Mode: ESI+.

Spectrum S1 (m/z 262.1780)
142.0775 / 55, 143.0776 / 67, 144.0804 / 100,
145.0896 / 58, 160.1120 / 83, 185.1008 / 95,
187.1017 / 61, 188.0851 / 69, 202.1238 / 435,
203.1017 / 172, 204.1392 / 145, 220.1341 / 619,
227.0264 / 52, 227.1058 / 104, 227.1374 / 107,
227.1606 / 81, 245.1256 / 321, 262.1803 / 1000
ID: Fragments with one fitting formula: 160.1120 C11H14N+, 144.0804 C10H10N+. Formula: undetermined. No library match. Retention time: 0.5 min.

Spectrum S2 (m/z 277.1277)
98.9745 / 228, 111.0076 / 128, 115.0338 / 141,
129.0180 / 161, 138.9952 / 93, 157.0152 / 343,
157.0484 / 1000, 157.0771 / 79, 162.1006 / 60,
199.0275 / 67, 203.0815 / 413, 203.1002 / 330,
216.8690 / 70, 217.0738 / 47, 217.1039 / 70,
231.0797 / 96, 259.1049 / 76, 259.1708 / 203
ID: [M+H]+ of C12H20O7; best candidate, uncertain: Triethyl citrate, CCOC(=O)CC(O)(CC(=O)OCC)C(=O)OCC. Retention time: 0.5 min.

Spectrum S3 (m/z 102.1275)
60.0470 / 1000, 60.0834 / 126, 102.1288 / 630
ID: Ion formula probably C6H16N+. Retention time: 0.9 min.

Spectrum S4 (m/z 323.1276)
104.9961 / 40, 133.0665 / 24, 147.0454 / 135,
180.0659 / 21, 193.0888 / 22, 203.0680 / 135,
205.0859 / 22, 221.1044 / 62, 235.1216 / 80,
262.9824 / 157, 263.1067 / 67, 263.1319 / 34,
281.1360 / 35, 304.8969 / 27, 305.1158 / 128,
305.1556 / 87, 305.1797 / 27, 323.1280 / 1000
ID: Ion C20H19O4+, likely [M+H]+ of C20H18O4; structure open. Retention time: 0.5 min.

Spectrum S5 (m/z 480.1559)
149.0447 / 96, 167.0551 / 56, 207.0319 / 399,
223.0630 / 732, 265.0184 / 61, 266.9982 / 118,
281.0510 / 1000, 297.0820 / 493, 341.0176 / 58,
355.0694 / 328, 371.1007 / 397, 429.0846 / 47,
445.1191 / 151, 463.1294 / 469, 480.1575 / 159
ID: Precursor loses NH3 to 463.1294, H2O + NH3 to 445.1191. Formula: undetermined. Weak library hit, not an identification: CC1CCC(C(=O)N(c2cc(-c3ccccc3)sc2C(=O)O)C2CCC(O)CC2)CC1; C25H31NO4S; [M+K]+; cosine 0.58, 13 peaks. Retention time: 2.2 min.

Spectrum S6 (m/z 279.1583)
121.0287 / 47 "C7H5O2+", 149.0233 / 1000 "C8H5O3+", 205.0854 / 129 "C12H13O3+",
279.1583 / 100 "precursor"
ID: Ion C16H23O4+, likely [M+H]+ of C16H22O4; structure open. Class: Benzene and substituted derivatives. Retention time: 0.9 min.
Candidates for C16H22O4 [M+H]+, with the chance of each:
- Dibutyl phthalate, CCCCOC(=O)c1ccccc1C(=O)OCCCC, p=32%
- Octyl hydrogen phthalate, CCCCCCCCOC(=O)c1ccccc1C(=O)O, p=10%
- Butyl isobutyl phthalate, CCCCOC(=O)c1ccccc1C(=O)OCC(C)C, p=8%
- Diisobutyl phthalate, CC(C)COC(=O)c1ccccc1C(=O)OCC(C)C, p=8%
- other, p=42%

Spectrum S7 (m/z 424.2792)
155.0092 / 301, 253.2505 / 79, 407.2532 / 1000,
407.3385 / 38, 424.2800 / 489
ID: Precursor loses NH3 to 407.2532. Tentative formulas, best first: C20H43NO6P+ 0.19. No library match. Retention time: 1.7 min.

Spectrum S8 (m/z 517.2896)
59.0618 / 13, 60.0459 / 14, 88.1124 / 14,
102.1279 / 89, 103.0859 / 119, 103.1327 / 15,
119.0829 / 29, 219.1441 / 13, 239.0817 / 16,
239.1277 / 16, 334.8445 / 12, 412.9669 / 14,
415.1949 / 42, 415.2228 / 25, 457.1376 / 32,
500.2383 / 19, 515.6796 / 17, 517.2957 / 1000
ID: Fragments with one fitting formula: 103.0859 C4H11N2O+, 102.1279 C6H16N+, 88.1124 C5H14N+. Formula: undetermined. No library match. Retention time: 0.8 min.

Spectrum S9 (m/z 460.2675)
74.0974 / 112 "C4H12N+", 105.0708 / 10 "C8H9+", 119.0859 / 123 "C9H11+",
129.0541 / 9, 135.0813 / 54 "C9H11O+", 281.1419 / 13,
295.1107 / 15, 387.1776 / 16 "C22H27O6+", 415.2081 / 222 "C24H31O6+",
425.1659 / 8, 443.1942 / 12, 460.2702 / 1000 "precursor"
ID: Ion formula probably C26H38NO6+. Retention time: 0.6 min.

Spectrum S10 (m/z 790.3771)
105.0712 / 64, 267.1193 / 61, 387.1790 / 1000 "C22H27O6+",
404.2080 / 548 "C22H30NO6+", 790.3854 / 241 "precursor"
ID: Ion C44H56NO12+, likely [2M+NH4]+ of C22H26O6; structure open. This ion alone may not settle the call. Retention time: 0.6 min.

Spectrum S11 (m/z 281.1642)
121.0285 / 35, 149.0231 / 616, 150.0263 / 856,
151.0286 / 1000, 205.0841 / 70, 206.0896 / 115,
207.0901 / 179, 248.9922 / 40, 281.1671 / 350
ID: Ion formula probably C16H23O4+. The selected precursor is its M+2 isotope peak. Retention time: 1.0 min.

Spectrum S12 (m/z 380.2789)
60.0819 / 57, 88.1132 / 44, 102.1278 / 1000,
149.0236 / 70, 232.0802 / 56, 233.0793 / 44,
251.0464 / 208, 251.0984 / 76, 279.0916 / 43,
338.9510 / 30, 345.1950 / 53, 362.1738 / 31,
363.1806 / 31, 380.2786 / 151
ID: Fragments with one fitting formula: 102.1278 C6H16N+, 60.0819 C3H10N+. Tentative formulas, best first: C22H38NO4+ 0.45. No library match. Retention time: 1.1 min.

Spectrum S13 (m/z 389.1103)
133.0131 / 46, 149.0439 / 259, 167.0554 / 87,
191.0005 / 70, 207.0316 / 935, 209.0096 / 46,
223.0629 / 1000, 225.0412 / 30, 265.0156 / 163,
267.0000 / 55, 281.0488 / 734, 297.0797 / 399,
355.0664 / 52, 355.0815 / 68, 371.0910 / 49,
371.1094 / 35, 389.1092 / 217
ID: Likely siloxane background ion. Retention time: 1.5 min.

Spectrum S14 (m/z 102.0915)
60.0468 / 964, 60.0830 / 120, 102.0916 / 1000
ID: Ion formula probably C5H12NO+. Retention time: 1.2 min.

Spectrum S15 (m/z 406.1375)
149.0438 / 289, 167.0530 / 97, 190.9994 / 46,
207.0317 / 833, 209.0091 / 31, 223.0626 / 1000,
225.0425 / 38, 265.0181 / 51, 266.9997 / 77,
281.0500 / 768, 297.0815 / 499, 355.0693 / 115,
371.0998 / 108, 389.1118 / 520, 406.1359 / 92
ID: Precursor loses NH3 to 389.1118, H2O + NH3 to 371.0998. Formula: undetermined. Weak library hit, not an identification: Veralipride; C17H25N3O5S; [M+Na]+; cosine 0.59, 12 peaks. Retention time: 1.4 min.

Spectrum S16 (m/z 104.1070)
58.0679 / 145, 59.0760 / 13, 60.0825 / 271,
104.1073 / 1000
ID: The ion is C5H14NO+. A better scan would help confirm this. Retention time: 0.4 min.

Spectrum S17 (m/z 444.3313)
89.0598 / 23, 121.0655 / 84 "C8H9O+", 133.0874 / 61,
161.0929 / 38, 165.0910 / 76 "C10H13O2+", 177.1099 / 24,
209.1161 / 39 "C12H17O3+", 233.1922 / 59, 271.1513 / 22,
277.2186 / 61, 315.1795 / 560 "C16H27O6+ (piece *c1ccc(OCCOCCOCCOCCOCCO)cc1)", 321.2537 / 21,
427.3049 / 674 "C24H43O6+", 427.3386 / 75, 427.3751 / 39,
444.3279 / 1000 "precursor"
ID: Likely CC(C)(C)CC(C)(C)c1ccc(OCCOCCOCCOCCOCCO)cc1 (C24H42O6, [M+NH4]+). Retention time: 1.2 min.
Candidates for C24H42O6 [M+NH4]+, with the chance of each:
- CC(C)(C)CC(C)(C)c1ccc(OCCOCCOCCOCCOCCO)cc1, p=73%
- CCCCCC(C)(C)c1ccc(OCCOCCOCCOCCOCCO)cc1, p=5%
- other, p=22%

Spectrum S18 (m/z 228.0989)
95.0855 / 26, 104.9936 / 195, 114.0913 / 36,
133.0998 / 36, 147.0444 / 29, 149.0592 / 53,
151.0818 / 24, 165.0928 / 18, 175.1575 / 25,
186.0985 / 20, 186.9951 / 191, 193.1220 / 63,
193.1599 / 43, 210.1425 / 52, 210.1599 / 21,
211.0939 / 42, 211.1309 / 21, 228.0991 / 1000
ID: The ion is C12H15NNaO2+. This ion alone may not settle the call. Retention time: 0.4 min.

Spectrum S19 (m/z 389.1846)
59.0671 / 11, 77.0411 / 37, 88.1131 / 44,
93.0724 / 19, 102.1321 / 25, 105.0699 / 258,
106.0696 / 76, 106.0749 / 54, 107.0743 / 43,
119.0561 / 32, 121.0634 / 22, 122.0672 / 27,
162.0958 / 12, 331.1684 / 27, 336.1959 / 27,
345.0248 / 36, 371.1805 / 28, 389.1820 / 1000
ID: Fragments with one fitting formula: 105.0699 C8H9+, 88.1131 C5H14N+. Formula: undetermined. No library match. Retention time: 0.6 min.

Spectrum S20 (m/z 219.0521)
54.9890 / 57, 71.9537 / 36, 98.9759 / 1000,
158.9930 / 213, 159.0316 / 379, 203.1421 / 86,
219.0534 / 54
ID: Likely metal adduct ion. Retention time: 1.2 min.

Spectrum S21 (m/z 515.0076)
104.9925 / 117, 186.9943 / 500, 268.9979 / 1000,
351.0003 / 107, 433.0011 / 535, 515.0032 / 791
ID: Likely salt cluster ion: C12H18O12Na7+. Retention time: 0.4 min.

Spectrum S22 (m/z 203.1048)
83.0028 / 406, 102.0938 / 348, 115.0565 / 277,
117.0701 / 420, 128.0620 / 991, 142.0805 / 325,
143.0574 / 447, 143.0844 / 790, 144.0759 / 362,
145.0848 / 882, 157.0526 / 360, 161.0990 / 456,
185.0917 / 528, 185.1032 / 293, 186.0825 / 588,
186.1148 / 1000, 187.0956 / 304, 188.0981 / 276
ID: Precursor loses C2H4O2 to 143.0844. Formula: undetermined. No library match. Retention time: 0.5 min.

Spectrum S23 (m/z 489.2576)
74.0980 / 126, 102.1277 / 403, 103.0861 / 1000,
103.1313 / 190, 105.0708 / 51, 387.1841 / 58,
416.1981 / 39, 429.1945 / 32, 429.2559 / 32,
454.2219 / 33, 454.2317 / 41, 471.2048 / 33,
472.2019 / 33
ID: Fragments with one fitting formula: 105.0708 C8H9+, 103.0861 C4H11N2O+, 102.1277 C6H16N+. Formula: undetermined. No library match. Retention time: 0.6 min.

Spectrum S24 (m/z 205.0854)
57.0731 / 36, 93.0318 / 44, 118.0883 / 101,
121.0292 / 52 "C7H5O2+ (piece *c1ccccc1C(=O)O)", 145.0519 / 63, 149.0224 / 1000 "C8H5O3+ (piece *C(=O)c1ccccc1C(=O)O)"
ID: Likely Monobutyl phthalate, CCCCOC(=O)c1ccccc1C(=O)O (C12H14O4, [M+H-H2O]+). A better scan would help confirm this. Retention time: 1.1 min.
Candidates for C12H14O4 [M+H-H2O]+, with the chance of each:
- Monobutyl phthalate, CCCCOC(=O)c1ccccc1C(=O)O, p=73%
- other, p=27%

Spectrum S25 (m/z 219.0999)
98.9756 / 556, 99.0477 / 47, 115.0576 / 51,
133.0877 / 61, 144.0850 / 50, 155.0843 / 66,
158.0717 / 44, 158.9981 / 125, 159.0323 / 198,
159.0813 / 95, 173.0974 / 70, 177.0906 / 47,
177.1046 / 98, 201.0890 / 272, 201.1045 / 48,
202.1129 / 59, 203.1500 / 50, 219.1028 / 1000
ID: Ion formula probably C13H15O3+. Retention time: 0.5 min.

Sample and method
This injection: method: QTOF positive mode; material: lipid standards; run type: standard
Title: Metabolomics Workbench ST000722 - GNPS - Metabolomics of Diapause in Aedes albopictus
Tags: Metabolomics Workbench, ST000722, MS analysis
